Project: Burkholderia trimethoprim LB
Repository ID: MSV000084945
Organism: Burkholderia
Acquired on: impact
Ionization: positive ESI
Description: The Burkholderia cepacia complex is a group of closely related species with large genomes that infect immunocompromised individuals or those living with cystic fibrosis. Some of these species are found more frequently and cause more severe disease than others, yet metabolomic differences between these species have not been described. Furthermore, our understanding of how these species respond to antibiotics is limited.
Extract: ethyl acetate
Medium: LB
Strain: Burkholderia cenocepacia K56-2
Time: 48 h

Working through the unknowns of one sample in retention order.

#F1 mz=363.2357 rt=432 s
164.1305 <156>
177.1394 <48> C11H17N2+
179.1541 <1000> C11H19N2+
180.1563 <99>
187.1233 <73> C12H15N2+
189.0899 <77> C12H13O2+
204.1491 <242> C12H18N3+
205.1331 <54> C12H17N2O+
217.1331 <59> C13H17N2O+
232.1425 <57> C13H18N3O+
345.2285 <557> C19H29N4O2+ (H2O lost)
346.2311 <130>
363.2391 <407> precursor
Annotation: Best ion formula, uncertain: C19H31N4O3+.

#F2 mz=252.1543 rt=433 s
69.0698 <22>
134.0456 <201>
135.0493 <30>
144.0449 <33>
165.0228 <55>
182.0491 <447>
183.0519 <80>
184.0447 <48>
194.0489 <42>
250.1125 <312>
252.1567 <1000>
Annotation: Best ion formula, uncertain: C12H23NNaO3+. This ion alone may not settle the call.

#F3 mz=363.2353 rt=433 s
164.1304 <134>
179.1539 <1000> C11H19N2+
180.1577 <105>
187.1223 <63> C12H15N2+
189.0894 <54>
204.1490 <309> C12H18N3+
205.1339 <58> C12H17N2O+
206.1646 <56> C12H20N3+
232.1442 <64> C13H18N3O+
302.1714 <50>
345.2285 <581> C19H29N4O2+ (H2O lost)
346.2320 <113>
363.2394 <432> precursor
Annotation: Best ion formula, uncertain: C19H31N4O3+.

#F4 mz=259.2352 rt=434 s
70.0654 <306> C4H8N+
71.0857 <31>
81.0703 <37>
85.1012 <49> C6H13+
88.0760 <238> C4H10NO+
95.0856 <54> C7H11+
98.0608 <32>
102.0555 <134> C4H8NO2+
105.1022 <34>
112.0761 <58> C6H10NO+
155.1303 <55>
173.1407 <229>
205.1313 <89>
212.2007 <798> C13H26NO+ (CH5NO lost)
213.2034 <127>
229.0980 <42>
241.2275 <1000> C14H29N2O+ (H2O lost)
242.2129 <186> C14H28NO2+ (NH3 lost)
242.2292 <195>
243.1109 <32>
243.2093 <87>
259.2380 <413> precursor
Annotation: C14H31N2O2+; most likely C14H30N2O2 as [M+H]+. No structure assigned.

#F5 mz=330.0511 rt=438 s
111.9850 <137> C4H2NOS+
116.0495 <39>
129.9957 <27>
141.0115 <173> C5H5N2OS+
144.0440 <1000> C9H6NO+
145.0475 <94>
169.0062 <38>
187.0170 <61>
255.0213 <39>
273.0326 <58> C13H9N2O3S+ (C2H3NO lost)
284.0484 <93> C14H10N3O2S+ (CH2O2 lost)
330.0540 <218> precursor
Annotation: Likely Indolokine A3, O=C(O)CNC(=O)c1csc(C(=O)c2c[nH]c3ccccc23)n1 (C15H11N3O4S, [M+H]+). Class: Carboxylic acids and derivatives.
Ranked candidates for C15H11N3O4S [M+H]+: Indolokine A3, O=C(O)CNC(=O)c1csc(C(=O)c2c[nH]c3ccccc23)n1: 0.79; other: 0.21

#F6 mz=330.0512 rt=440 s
111.9848 <163> C4H2NOS+
129.9957 <47> C4H4NO2S+
141.0114 <150> C5H5N2OS+
144.0441 <1000> C9H6NO+
145.0474 <101>
169.0070 <37>
187.0168 <86>
255.0223 <31>
273.0330 <72> C13H9N2O3S+ (C2H3NO lost)
284.0486 <102> C14H10N3O2S+ (CH2O2 lost)
330.0544 <212> precursor
Annotation: Likely Indolokine A3, O=C(O)CNC(=O)c1csc(C(=O)c2c[nH]c3ccccc23)n1 (C15H11N3O4S, [M+H]+). Class: Carboxylic acids and derivatives.
Ranked candidates for C15H11N3O4S [M+H]+: Indolokine A3, O=C(O)CNC(=O)c1csc(C(=O)c2c[nH]c3ccccc23)n1: 0.79; other: 0.21

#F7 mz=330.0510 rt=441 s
111.9855 <163> C4H2NOS+
141.0115 <146> C5H5N2OS+
144.0439 <1000> C9H6NO+
145.0468 <77>
169.0051 <40>
187.0166 <74>
273.0335 <71> C13H9N2O3S+ (C2H3NO lost)
284.0490 <53> C14H10N3O2S+ (CH2O2 lost)
330.0537 <171> precursor
Annotation: Likely Indolokine A3, O=C(O)CNC(=O)c1csc(C(=O)c2c[nH]c3ccccc23)n1 (C15H11N3O4S, [M+H]+). Class: Carboxylic acids and derivatives.
Ranked candidates for C15H11N3O4S [M+H]+: Indolokine A3, O=C(O)CNC(=O)c1csc(C(=O)c2c[nH]c3ccccc23)n1: 0.79; other: 0.21

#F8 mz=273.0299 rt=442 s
111.9849 <160> C4H2NOS+
116.0491 <50> C8H6N+
129.9952 <80> C4H4NO2S+
144.0439 <1000> C9H6NO+
145.0473 <102>
255.0214 <23>
273.0323 <125> precursor
Annotation: Likely Indolokine A5, O=C(O)c1csc(C(=O)c2c[nH]c3ccccc23)n1 (C13H8N2O3S, [M+H]+). Class: Indoles and derivatives.
Ranked candidates for C13H8N2O3S [M+H]+: Indolokine A5, O=C(O)c1csc(C(=O)c2c[nH]c3ccccc23)n1: 0.74; 1H-indole-3-carbonyl 1,3-thiazole-4-carboxylate, O=C(OC(=O)c1c[nH]c2ccccc12)c1cscn1: 0.03; other: 0.23

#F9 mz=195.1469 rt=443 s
70.0651 <40> C4H8N+
98.0609 <32> C5H8NO+ (C6H11N lost)
109.0757 <45> C6H9N2+ (C5H10O lost)
121.0759 <27> C7H9N2+ (C4H10O lost)
135.0911 <117> C8H11N2+ (C3H8O lost)
136.0978 <52>
137.0709 <83> C7H9N2O+ (C4H10 lost)
138.0777 <102>
144.0442 <80>
149.1068 <70> C9H13N2+ (C2H6O lost)
152.0950 <91>
153.1017 <193> C8H13N2O+ (C3H6 lost)
154.0730 <44>
163.1225 <107> C10H15N2+ (CH4O lost)
164.9981 <29>
178.1460 <124>
183.0088 <37>
195.1483 <1000> precursor
Annotation: Best ion formula, uncertain: C11H19N2O+.

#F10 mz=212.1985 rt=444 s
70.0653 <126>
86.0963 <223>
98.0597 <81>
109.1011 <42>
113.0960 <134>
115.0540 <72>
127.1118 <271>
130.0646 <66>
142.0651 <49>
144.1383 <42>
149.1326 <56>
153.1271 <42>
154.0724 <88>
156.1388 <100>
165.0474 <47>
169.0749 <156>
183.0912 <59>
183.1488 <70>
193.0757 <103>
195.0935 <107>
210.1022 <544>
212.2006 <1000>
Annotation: Best ion formula, uncertain: C13H26NO+.

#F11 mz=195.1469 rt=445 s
70.0660 <72> C4H8N+
72.0807 <65> C4H10N+
98.0598 <76> C5H8NO+ (C6H11N lost)
111.0917 <46> C6H11N2+ (C5H8O lost)
111.9836 <44>
121.0769 <52> C7H9N2+ (C4H10O lost)
135.0912 <232> C8H11N2+ (C3H8O lost)
136.0983 <65>
137.0710 <65> C7H9N2O+ (C4H10 lost)
138.0779 <48>
144.0441 <290>
149.1072 <177> C9H13N2+ (C2H6O lost)
152.0940 <78>
153.1023 <135> C8H13N2O+ (C3H6 lost)
155.9915 <48>
163.1220 <219> C10H15N2+ (CH4O lost)
174.0030 <90>
178.1462 <162>
183.0088 <76>
195.1484 <1000> precursor
Annotation: Best ion formula, uncertain: C11H19N2O+.

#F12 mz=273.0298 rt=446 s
111.9849 <166> C4H2NOS+
116.0491 <56> C8H6N+
129.9954 <85> C4H4NO2S+
144.0439 <1000> C9H6NO+
145.0473 <98>
255.0213 <31>
273.0321 <137> precursor
Annotation: Likely Indolokine A5, O=C(O)c1csc(C(=O)c2c[nH]c3ccccc23)n1 (C13H8N2O3S, [M+H]+). Class: Indoles and derivatives.
Ranked candidates for C13H8N2O3S [M+H]+: Indolokine A5, O=C(O)c1csc(C(=O)c2c[nH]c3ccccc23)n1: 0.74; 1H-indole-3-carbonyl 1,3-thiazole-4-carboxylate, O=C(OC(=O)c1c[nH]c2ccccc12)c1cscn1: 0.03; other: 0.23

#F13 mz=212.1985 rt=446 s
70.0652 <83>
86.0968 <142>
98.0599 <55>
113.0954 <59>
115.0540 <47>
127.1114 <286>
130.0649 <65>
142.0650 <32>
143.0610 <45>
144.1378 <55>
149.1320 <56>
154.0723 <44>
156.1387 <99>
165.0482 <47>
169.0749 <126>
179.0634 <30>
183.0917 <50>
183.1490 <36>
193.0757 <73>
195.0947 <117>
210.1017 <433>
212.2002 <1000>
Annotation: Best ion formula, uncertain: C13H26NO+.

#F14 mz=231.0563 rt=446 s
86.0601 <134>
87.0440 <22>
88.0215 <117> C3H6NS+
104.0704 <53>
116.0489 <53> C8H6N+
144.0440 <1000> C9H6NO+ (C3H5NS lost)
145.0470 <83>
231.0578 <123> precursor
Annotation: [M+H]+ of C12H10N2OS; best candidate, uncertain: 3-(4,5-dihydro-1,3-thiazole-2-carbonyl)-1H-indole, O=C(C1=NCCS1)c1c[nH]c2ccccc12. Class: Indoles and derivatives.
Ranked candidates for C12H10N2OS [M+H]+: 3-(4,5-dihydro-1,3-thiazole-2-carbonyl)-1H-indole, O=C(C1=NCCS1)c1c[nH]c2ccccc12: 0.55; other: 0.45

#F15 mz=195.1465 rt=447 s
70.0652 <85> C4H8N+
124.1116 <58> C8H14N+ (C3H5NO lost)
135.0913 <325> C8H11N2+ (C3H8O lost)
136.0983 <91>
144.0438 <232>
149.1066 <182> C9H13N2+ (C2H6O lost)
154.0735 <48>
155.9931 <73>
163.1226 <241> C10H15N2+ (CH4O lost)
164.9989 <86>
174.0047 <70>
177.1376 <71> C11H17N2+ (H2O lost)
178.1456 <153>
183.0099 <120>
195.1490 <1000> precursor
Annotation: Best ion formula, uncertain: C11H19N2O+.

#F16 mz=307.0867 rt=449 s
125.0050 <93> C6H5OS+
181.0744 <27> C12H9N2+
182.0837 <405>
183.0909 <170> C12H11N2+
213.0477 <20> C12H9N2S+ (C6H6O lost)
225.0956 <22>
307.0894 <1000> precursor
Annotation: Best ion formula, uncertain: C18H15N2OS+.

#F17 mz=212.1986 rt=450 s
70.0651 <271> C4H8N+
86.0964 <293> C5H12N+
93.0702 <91> C7H9+
98.0599 <279> C5H8NO+
113.0958 <187> C7H13O+ (C6H13N lost)
115.0530 <88>
127.1114 <350> C8H15O+ (C5H11N lost)
130.0652 <251>
138.1268 <87> C9H16N+ (C4H10O lost)
144.1382 <236> C8H18NO+ (C5H8 lost)
149.1318 <193> C11H17+ (C2H9NO lost)
154.0731 <179>
156.1381 <144> C9H18NO+ (C4H8 lost)
167.0615 <127>
169.0748 <570>
170.0781 <80>
183.1485 <82>
193.0750 <465>
194.0791 <91>
195.0935 <118>
210.1013 <215>
212.2000 <1000> precursor
Annotation: Best ion formula, uncertain: C13H26NO+.

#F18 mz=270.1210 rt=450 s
95.0337 <48>
100.0757 <788> C5H10NO+
101.0784 <38>
111.9845 <126>
116.0494 <61> C8H6N+
121.0651 <55> C8H9O+
122.0567 <38>
129.9950 <73>
131.0494 <80> C9H7O+
143.0601 <366> C9H7N2+
144.0438 <1000> C9H6NO+
145.1332 <60>
151.0959 <139>
183.0868 <95>
195.1098 <132>
210.1018 <203> C13H12N3+ (C2H4O2 lost)
211.1053 <51>
238.0980 <249> C14H12N3O+ (CH4O lost)
238.1647 <70>
239.0995 <40>
268.1634 <62>
270.1232 <824> precursor
Annotation: Best ion formula, uncertain: C15H16N3O2+.

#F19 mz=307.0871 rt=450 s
125.0055 <77> C6H5OS+
181.0761 <38> C12H9N2+
182.0833 <350>
183.0899 <177> C12H11N2+
237.1209 <44>
307.0894 <1000> precursor
Annotation: Best ion formula, uncertain: C18H15N2OS+.

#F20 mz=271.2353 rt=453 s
86.0966 <422> C5H12N+
87.0992 <23>
100.0759 <299> C5H10NO+
111.9847 <135>
116.0488 <64>
128.1067 <274> C7H14NO+
129.9955 <85>
143.0596 <145>
144.0439 <1000>
145.0465 <38>
145.1331 <656> C7H17N2O+
146.1361 <81>
210.1005 <76>
212.2000 <46> C13H26NO+ (C2H5NO lost)
229.2269 <36>
238.0977 <76>
255.0194 <37>
271.2377 <648> precursor
Annotation: C15H31N2O2+; most likely C15H30N2O2 as [M+H]+. No structure assigned.
Ranked candidates for C15H30N2O2 [M+H]+: CCCCCCCC(=O)NCCCCCNC(C)=O (in silico): 0.20; other: 0.80

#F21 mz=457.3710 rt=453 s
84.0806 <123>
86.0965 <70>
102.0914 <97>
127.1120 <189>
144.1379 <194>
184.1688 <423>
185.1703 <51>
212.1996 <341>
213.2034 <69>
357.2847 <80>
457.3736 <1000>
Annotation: Low-mass fragments fit 86.0965 C5H12N+, 84.0806 C5H10N+.

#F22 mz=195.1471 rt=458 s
70.0652 <55> C4H8N+
121.0754 <23> C7H9N2+ (C4H10O lost)
122.0838 <43>
133.0743 <20>
135.0918 <111> C8H11N2+ (C3H8O lost)
136.0993 <56>
148.0978 <27>
149.1067 <150> C9H13N2+ (C2H6O lost)
150.1146 <83>
151.0861 <41> C8H11N2O+ (C3H8 lost)
154.0726 <30>
163.1232 <163> C10H15N2+ (CH4O lost)
165.1017 <151> C9H13N2O+ (C2H6 lost)
166.1089 <92>
169.1344 <30> C9H17N2O+ (C2H2 lost)
178.1453 <49>
179.1161 <25> C10H15N2O+ (CH4 lost)
193.0757 <62>
195.1485 <1000> precursor
Annotation: Best ion formula, uncertain: C11H19N2O+.
